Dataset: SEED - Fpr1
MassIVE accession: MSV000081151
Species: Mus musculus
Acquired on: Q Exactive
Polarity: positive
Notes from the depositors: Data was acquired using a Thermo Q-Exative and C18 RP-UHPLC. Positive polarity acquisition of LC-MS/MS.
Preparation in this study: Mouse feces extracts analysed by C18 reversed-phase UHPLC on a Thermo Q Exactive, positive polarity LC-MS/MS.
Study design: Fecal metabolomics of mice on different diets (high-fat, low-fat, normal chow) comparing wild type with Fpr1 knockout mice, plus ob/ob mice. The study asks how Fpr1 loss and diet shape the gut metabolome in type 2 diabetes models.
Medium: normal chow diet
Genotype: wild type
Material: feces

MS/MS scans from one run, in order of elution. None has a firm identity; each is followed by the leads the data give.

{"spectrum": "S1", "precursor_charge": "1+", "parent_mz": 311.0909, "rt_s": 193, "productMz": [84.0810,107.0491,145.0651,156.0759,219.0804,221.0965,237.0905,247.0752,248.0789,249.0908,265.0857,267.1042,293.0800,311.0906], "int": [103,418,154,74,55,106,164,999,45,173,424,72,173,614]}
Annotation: Neutral losses: H2O to 293.0800, CH2O2 to 265.0857, CH2O2 + H2O to 247.0752, C2H2O3 to 237.0905. By mass alone: 84.0810 C5H10N+. No formula scored well. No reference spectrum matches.

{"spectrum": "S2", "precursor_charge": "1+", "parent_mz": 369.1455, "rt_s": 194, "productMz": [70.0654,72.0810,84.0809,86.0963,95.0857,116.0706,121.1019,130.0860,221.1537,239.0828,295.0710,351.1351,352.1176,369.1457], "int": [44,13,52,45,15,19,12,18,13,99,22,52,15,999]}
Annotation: Neutral losses: H2O to 351.1351. By mass alone: 116.0706 C5H10NO2+, 95.0857 C7H11+, 86.0963 C5H12N+, 84.0809 C5H10N+, 70.0654 C4H8N+. Tentative formulas, best first: C20H21N2O5+, score 0.62. If right, neutral C20H20N2O5, [M+H]+. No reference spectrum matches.

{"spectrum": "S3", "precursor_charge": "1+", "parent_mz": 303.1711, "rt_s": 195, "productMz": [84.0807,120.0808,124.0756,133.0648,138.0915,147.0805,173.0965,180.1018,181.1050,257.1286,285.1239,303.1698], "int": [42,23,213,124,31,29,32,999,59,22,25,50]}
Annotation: Tentative composition C17H23N2O3+. (p = 0.53)
